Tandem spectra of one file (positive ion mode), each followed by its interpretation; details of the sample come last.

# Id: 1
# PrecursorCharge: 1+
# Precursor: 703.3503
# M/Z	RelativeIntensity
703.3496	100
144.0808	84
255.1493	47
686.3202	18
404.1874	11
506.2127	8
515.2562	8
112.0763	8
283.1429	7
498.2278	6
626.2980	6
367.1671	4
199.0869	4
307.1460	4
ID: Assigned ions: 255.1493 C16H19N2O+, 144.0808 C10H10N+. Ion C42H47N4O6+, likely [M+H]+ of C42H46N4O6; structure open. Confidence 0.85. Eluted at 372 s.
Candidates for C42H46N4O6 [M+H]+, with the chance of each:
8% CCC12C=CCN3CCC4(C(=C(C(=O)OC)C1)Nc1cc(O)c(C5C6OC6C67CCC8(Nc9ccccc9C89CCN5C69)C(C(=O)OC)C7)cc14)C32
6% Melosuavine E, CCC12C=CCN3CCC4(C(=Nc5cc(O)c(C6C=CC7(CC)CC(C(=O)OC)C8=Nc9c(O)cccc9C89CCN6C79)cc54)C(C(=O)OC)C1)C32
4% CCC12CC(C(=O)OC)=C3Nc4ccccc4C34CCN(C(c3ccc5c(c3)C36CCN7CC=CC8(CC3(C(=O)OC)C(O)(N5)C8C)C76)C3OC31)C42
82% none of these

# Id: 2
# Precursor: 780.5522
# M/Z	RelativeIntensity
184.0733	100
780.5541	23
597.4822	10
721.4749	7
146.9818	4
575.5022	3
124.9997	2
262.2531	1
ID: Peaks explained: 721.4749 C39H71NaO8P+, 146.9818 C2H5NaO4P+. Tentative composition C42H80NNaO8P+. Class: Glycerophospholipids. Confidence 0.62. Eluted at 488 s.

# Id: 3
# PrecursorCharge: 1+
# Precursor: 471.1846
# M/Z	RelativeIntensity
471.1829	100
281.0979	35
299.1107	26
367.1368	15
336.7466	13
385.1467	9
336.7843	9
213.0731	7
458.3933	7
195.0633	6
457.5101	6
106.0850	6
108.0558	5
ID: Composition C20H32NaO11+; not identified further. Another ion of the same compound would help confirm this. Eluted at 380 s.

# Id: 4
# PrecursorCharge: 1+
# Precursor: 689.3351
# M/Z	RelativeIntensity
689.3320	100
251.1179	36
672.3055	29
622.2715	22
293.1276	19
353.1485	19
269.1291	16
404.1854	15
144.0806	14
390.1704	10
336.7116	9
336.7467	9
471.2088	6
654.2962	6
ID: Formula candidates: C41H45N4O6+ 0.13. Precursor loses H2O + NH3 to 654.2962. Small ions: 144.0806 C10H10N+. Eluted at 335 s.

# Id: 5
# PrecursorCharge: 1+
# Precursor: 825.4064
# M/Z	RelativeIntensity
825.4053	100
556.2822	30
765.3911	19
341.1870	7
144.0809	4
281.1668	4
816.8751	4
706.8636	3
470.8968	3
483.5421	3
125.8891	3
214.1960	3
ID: Fragments: 341.1870 C20H25N2O3+, 144.0809 C10H10N+. [M+H]+ of C46H56N4O10; best candidate, uncertain: CCC(=O)CC1CN(C=O)CCc2c([nH]c3ccccc23)C(C(=O)OC)(c2cc3c(cc2OC)N(C)C2C(O)(C(=O)OC)C(OC(C)=O)C4(CC)C=CCN5CCC32C54)C1. Confidence 0.53. Eluted at 394 s.
Candidates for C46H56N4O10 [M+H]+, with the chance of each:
53% CCC(=O)CC1CN(C=O)CCc2c([nH]c3ccccc23)C(C(=O)OC)(c2cc3c(cc2OC)N(C)C2C(O)(C(=O)OC)C(OC(C)=O)C4(CC)C=CCN5CCC32C54)C1
6% CCC12C[N+]3([O-])CCc4c([nH]c5ccccc45)C(OC(C)=O)(c4cc5c(cc4OC)N(C)C4C(O)(C(=O)OC)C(OC(C)=O)C6(CC)C=CCN7CCC54C76)CC(C3)C1O2
4% Vincristine, CCC1(O)CC2CN(CCc3c([nH]c4ccccc34)C(C(=O)OC)(c3cc4c(cc3OC)N(C=O)C3C(O)(C(=O)OC)C(OC(C)=O)C5(CC)C=CCN6CCC43C65)C2)C1
4% CCC1(O)CC2CN(CCc3c([nH]c4ccccc34)C(C(=O)OC)(c3ccc4c(c3OC)N(C=O)C3C(O)(C(=O)OC)C(OC(C)=O)C5(CC)C=CCN6CCC43C65)C2)C1
33% none of these

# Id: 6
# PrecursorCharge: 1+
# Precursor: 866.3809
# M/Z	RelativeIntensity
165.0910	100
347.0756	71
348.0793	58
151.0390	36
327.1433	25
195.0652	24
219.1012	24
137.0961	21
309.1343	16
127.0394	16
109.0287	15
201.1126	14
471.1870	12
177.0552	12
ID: Tentative composition C42H60NO18+. Confidence 0.59. Eluted at 304 s.

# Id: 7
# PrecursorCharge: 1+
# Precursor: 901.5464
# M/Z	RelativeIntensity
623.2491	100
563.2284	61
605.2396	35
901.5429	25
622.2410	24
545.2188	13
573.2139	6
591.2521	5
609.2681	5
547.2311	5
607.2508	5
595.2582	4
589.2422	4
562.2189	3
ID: Assigned ions: 623.2491 C35H35N4O7+, 605.2396 C35H33N4O6+, 563.2284 C33H31N4O5+, 545.2188 C33H29N4O4+. Tentative composition C55H73N4O7+. Confidence 0.64. Eluted at 467 s.
Candidates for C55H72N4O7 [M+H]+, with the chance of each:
50% C=CC1=C(C)C2=NC1=CC1=NC(=C(CC)C1=CO)C=c1[nH]c3c(c1C)C(=O)C(O)(C(=O)OC)C=3C1=NC(=C2)C(C)C1CCC(=O)OCC=C(C)CCCC(C)CCCC(C)CCCC(C)C
50% none of these

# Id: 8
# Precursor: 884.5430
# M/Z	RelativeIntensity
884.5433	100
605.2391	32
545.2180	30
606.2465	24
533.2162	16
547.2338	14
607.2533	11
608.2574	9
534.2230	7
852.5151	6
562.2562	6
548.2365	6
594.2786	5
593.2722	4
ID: Tentative composition C55H71N4O6+. What was isolated is the M+1 isotope of that ion. Confidence 0.63. Eluted at 481 s.

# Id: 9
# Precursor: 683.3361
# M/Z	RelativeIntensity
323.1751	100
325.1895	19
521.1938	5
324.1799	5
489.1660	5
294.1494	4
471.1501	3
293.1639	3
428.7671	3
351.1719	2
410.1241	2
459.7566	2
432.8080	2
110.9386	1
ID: Tentative composition C36H52NaO11+. Another ion of the same compound would help confirm this. Eluted at 309 s.

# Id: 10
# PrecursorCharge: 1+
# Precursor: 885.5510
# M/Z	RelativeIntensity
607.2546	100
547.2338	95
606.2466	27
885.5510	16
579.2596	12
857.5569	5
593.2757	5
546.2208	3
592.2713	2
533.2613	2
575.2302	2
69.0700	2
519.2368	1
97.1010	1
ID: Tentatively Pheophytin-b, C=Cc1c(C)c2cc3nc(c4c5[nH]c(cc6nc(cc1[nH]2)C(C=O)=C6CC)c(C)c5C(=O)C4C(=O)OC)C(CCC(=O)OCC=C(C)CCCC(C)CCCC(C)CCCC(C)C)C3C or a related isomer (C55H72N4O6, [M+H]+). Class: Tetrapyrroles and derivatives. Confidence 0.67. Eluted at 485 s.
Candidates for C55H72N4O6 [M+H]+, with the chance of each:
67% Pheophytin-b, C=Cc1c(C)c2cc3nc(c4c5[nH]c(cc6nc(cc1[nH]2)C(C=O)=C6CC)c(C)c5C(=O)C4C(=O)OC)C(CCC(=O)OCC=C(C)CCCC(C)CCCC(C)CCCC(C)C)C3C
33% none of these

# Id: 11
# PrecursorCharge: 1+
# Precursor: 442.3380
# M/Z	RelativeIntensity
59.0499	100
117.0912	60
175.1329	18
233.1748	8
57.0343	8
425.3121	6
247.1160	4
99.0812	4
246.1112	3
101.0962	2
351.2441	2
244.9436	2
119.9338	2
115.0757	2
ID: Likely PPG (7), CC(O)COC(C)COC(C)COC(C)COC(C)COC(C)COC(C)CO (C21H44O8, [M+NH4]+). Class: Organooxygen compounds. Confidence 0.86. Eluted at 374 s.
Candidates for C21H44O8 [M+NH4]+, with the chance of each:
86% PPG (7), CC(O)COC(C)COC(C)COC(C)COC(C)COC(C)COC(C)CO
3% CC(O)COCC(C)OCC(C)OCC(C)OCC(C)OCC(C)OCC(C)O
11% none of these

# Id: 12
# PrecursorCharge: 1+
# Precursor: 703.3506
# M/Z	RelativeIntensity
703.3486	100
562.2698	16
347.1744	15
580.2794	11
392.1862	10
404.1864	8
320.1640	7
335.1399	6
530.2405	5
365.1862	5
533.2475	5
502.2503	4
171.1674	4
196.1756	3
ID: Tentative composition C42H47N4O6+. Confidence 0.51. Eluted at 305 s.

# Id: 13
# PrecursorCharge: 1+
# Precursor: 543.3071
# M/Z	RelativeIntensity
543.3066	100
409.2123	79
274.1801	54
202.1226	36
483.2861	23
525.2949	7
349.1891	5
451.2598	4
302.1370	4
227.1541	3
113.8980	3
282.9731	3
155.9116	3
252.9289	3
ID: Formula candidates: C30H43N2O7+ 0.60. Top candidate: [M+H]+ of C30H42N2O7. Under C30H43N2O7+: fragment formulas: 409.2123 C24H29N2O4+, 274.1801 C17H24NO2+. Precursor loses C2H4O2 to 483.2861. Eluted at 389 s.

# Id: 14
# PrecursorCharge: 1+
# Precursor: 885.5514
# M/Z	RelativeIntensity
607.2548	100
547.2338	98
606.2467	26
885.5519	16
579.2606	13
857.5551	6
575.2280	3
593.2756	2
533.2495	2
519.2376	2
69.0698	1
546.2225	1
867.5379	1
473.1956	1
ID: Assigned ions: 607.2548 C35H35N4O6+, 579.2606 C34H35N4O5+, 547.2338 C33H31N4O4+. Tentatively Pheophytin-b, C=Cc1c(C)c2cc3nc(c4c5[nH]c(cc6nc(cc1[nH]2)C(C=O)=C6CC)c(C)c5C(=O)C4C(=O)OC)C(CCC(=O)OCC=C(C)CCCC(C)CCCC(C)CCCC(C)C)C3C or a related isomer (C55H72N4O6, [M+H]+). Class: Tetrapyrroles and derivatives. Confidence 0.67. Eluted at 460 s.
Candidates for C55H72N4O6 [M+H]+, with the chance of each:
67% Pheophytin-b, C=Cc1c(C)c2cc3nc(c4c5[nH]c(cc6nc(cc1[nH]2)C(C=O)=C6CC)c(C)c5C(=O)C4C(=O)OC)C(CCC(=O)OCC=C(C)CCCC(C)CCCC(C)CCCC(C)C)C3C
33% none of these

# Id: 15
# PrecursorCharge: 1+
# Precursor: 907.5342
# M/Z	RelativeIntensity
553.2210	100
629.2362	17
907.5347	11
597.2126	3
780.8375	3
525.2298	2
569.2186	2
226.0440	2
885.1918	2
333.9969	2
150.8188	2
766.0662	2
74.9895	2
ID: Tentative composition C55H72N4NaO6+. Confidence 0.63. Eluted at 507 s.
Candidates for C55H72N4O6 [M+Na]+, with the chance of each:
30% Pheophytin-b, C=Cc1c(C)c2cc3nc(c4c5[nH]c(cc6nc(cc1[nH]2)C(C=O)=C6CC)c(C)c5C(=O)C4C(=O)OC)C(CCC(=O)OCC=C(C)CCCC(C)CCCC(C)CCCC(C)C)C3C
70% none of these

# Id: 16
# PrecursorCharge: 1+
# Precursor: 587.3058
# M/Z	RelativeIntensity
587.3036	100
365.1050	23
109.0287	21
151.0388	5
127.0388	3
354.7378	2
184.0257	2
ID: Ion C27H48NaO12+, likely [M+Na]+ of C27H48O12; structure open. A better scan would help confirm this. Confidence 0.85. Eluted at 333 s.

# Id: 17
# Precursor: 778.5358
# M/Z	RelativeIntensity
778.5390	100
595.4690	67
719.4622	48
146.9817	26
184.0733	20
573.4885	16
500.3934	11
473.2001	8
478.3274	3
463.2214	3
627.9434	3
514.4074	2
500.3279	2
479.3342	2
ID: Fragments: 719.4622 C39H69NaO8P+, 463.2214 C23H37NaO6P+, 146.9817 C2H5NaO4P+. Tentative composition C42H78NNaO8P+. Confidence 0.51. Eluted at 506 s.

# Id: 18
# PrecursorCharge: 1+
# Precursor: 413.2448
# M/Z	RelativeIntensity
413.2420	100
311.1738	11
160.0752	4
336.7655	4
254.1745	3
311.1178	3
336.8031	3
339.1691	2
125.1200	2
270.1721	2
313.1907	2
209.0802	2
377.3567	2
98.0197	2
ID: Tentative composition C24H33N2O4+. Possibly formed in the source. Eluted at 358 s.

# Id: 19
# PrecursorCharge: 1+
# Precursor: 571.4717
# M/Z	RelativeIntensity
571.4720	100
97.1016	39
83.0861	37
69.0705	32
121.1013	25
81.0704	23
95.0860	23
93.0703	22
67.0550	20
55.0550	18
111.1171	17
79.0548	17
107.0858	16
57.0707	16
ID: Tentative composition C37H63O4+. Eluted at 506 s.

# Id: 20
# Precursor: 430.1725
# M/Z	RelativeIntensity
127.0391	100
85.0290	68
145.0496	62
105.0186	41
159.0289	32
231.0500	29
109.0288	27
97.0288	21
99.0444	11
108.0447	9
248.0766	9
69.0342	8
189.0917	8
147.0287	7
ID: Fragment formulas: 231.0500 C9H11O7+, 159.0289 C6H7O5+, 145.0496 C6H9O4+, 127.0391 C6H7O3+, 105.0186 C3H5O4+, 85.0290 C4H5O2+. Tentatively C=CCc1ccc(OC2OC(COC(=O)CC(=O)O)C(O)C(O)C2O)c(OC)c1 or a related isomer (C19H24O10, [M+NH4]+). Confidence 0.50. Eluted at 329 s.
Candidates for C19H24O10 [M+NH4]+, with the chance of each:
26% C=CCc1ccc(OC2OC(COC(=O)CC(=O)O)C(O)C(O)C2O)c(OC)c1
74% none of these

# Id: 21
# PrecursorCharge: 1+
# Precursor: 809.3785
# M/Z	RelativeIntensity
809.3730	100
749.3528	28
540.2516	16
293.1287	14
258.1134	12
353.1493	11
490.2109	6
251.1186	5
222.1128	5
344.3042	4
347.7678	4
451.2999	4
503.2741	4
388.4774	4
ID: Ion C45H53N4O10+, likely [M+H]+ of C45H52N4O10; structure open. Confidence 0.89. Eluted at 362 s.

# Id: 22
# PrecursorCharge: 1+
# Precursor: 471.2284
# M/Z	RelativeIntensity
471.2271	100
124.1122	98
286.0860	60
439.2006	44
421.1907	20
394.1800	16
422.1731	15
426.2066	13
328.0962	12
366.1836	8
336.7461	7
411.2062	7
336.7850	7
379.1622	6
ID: Formula candidates: C29H31N2O4+ 0.80; C21H35N4O6S+ 0.19. Top candidate: [M+H]+ of C29H30N2O4. Precursor loses CH3NO to 426.2066. Small ions: 124.1122 C8H14N+. Eluted at 360 s.

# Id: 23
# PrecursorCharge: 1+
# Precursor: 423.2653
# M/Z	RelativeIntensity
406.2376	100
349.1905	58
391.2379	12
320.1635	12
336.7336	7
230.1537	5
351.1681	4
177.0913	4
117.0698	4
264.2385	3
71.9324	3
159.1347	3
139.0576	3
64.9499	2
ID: Tentative composition C26H35N2O3+. Confidence 0.89. Eluted at 350 s.

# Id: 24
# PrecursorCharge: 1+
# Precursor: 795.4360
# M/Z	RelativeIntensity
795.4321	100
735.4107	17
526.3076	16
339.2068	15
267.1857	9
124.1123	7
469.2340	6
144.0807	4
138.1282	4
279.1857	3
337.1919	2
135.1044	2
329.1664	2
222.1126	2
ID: Tentatively Isoleurosine, CCC1CC2CN(CCc3c([nH]c4ccccc34)C(C(=O)OC)(c3cc4c(cc3OC)N(C)C3C(O)(C(=O)OC)C(OC(C)=O)C5(CC)C=CCN6CCC43C65)C2)C1 or a related isomer (C46H58N4O8, [M+H]+). Class: Vinca alkaloids. Confidence 0.52. Eluted at 306 s.
Candidates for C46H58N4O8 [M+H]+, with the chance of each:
38% Isoleurosine, CCC1CC2CN(CCc3c([nH]c4ccccc34)C(C(=O)OC)(c3cc4c(cc3OC)N(C)C3C(O)(C(=O)OC)C(OC(C)=O)C5(CC)C=CCN6CCC43C65)C2)C1
5% CCC1=CCN2CCC34c5cc(C6(C(=O)OC)CC7CC(CC)CN(CCc8c6[nH]c6ccccc86)C7)c(OC)cc5N(C)C3C(O)(C(=O)OC)C(OC(C)=O)C1C24
3% CCC1CC2CN(CCc3c([nH]c4ccccc34)C(COC=O)(c3cc4c(cc3CO)N(C)C3C(O)(C(=O)OC)C(OC(C)=O)C5(CC)C=CCN6CCC43C65)C2)C1
54% none of these

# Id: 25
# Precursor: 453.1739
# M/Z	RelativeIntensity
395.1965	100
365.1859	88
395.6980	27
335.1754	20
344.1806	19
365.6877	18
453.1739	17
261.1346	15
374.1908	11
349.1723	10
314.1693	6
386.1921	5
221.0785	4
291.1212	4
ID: Tentative composition C22H29O10+. A better scan would help confirm this. Some main peaks are unassigned, so the spectrum may be mixed. Eluted at 327 s.

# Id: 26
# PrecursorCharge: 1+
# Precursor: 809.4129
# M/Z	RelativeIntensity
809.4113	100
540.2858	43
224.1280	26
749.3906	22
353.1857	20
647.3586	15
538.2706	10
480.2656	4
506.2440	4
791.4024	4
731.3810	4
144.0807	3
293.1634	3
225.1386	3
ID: Fragment formulas: 749.3906 C44H53N4O7+, 540.2858 C33H38N3O4+, 353.1857 C21H25N2O3+, 224.1280 C12H18NO3+. Tentatively CCC1(O)CN2CCC34C(=Nc5ccccc53)C(C(=O)OC)(c3cc5c(cc3OC)N(C)C3C(O)(C(=O)OC)C(OC(C)=O)C6(CC)C=CCN7CCC53C76)CC(C2)C14 or a related isomer (C46H56N4O9, [M+H]+). Confidence 0.50. Eluted at 309 s.

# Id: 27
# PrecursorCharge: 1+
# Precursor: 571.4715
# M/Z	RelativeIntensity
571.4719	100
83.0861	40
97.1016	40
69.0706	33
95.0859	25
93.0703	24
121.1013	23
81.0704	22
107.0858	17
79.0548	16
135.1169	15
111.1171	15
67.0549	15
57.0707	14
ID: Tentative composition C37H63O4+. Eluted at 479 s.

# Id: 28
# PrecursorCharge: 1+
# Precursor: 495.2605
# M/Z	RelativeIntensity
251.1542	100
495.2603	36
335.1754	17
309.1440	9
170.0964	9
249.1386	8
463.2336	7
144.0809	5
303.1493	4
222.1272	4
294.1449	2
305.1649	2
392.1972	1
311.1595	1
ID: Fragments: 335.1754 C21H23N2O2+, 251.1542 C17H19N2+. Tentative composition C27H35N4O5+. Confidence 0.66. Eluted at 316 s.

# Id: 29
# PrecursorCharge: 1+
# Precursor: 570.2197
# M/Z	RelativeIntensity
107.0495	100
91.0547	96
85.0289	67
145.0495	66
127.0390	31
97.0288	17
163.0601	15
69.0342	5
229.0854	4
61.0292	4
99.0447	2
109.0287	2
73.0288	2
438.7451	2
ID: Main product ions: 145.0495 C6H9O4+, 107.0495 C7H7O+, 91.0547 C7H7+, 85.0289 C4H5O2+. Tentatively O=C(OCc1ccccc1)c1ccccc1OC1OC(COC2OC(CO)C(O)C(O)C2O)C(O)C(O)C1O or a related isomer (C26H32O13, [M+NH4]+). Confidence 0.52. Eluted at 312 s.
Candidates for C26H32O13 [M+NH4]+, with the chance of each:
18% O=C(OCc1ccccc1)c1ccccc1OC1OC(COC2OC(CO)C(O)C(O)C2O)C(O)C(O)C1O
82% none of these

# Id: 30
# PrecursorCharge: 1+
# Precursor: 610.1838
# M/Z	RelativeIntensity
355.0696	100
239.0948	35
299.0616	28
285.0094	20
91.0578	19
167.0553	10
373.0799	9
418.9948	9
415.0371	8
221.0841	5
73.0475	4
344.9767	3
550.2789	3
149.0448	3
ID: Reads as siloxane background ion. Confidence 0.95. Eluted at 478 s.

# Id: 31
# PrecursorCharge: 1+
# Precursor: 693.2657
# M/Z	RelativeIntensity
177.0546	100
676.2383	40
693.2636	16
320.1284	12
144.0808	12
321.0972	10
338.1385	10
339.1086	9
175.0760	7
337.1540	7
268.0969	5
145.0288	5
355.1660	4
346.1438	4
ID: Tentative composition C36H41N2O12+. Class: Prenol lipids. Confidence 0.83. Eluted at 314 s.
Candidates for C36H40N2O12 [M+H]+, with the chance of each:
12% C=CC1C(OC2OC(COC(=O)C=Cc3ccc(O)c(OC)c3)C(O)C(O)C2O)OC=C(C(=O)O)C1CC1NCCc2c1[nH]c1ccccc21 (in silico)
4% C=CC1C(OC2OC(COC(=O)C=Cc3ccc(OC)c(O)c3)C(O)C(O)C2O)OC=C(C(=O)O)C1CC1NCCc2c1[nH]c1ccccc21 (in silico)
84% none of these

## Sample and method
Sample origin: Catharanthus
MS platform: Orbitrap Fusion
Sample: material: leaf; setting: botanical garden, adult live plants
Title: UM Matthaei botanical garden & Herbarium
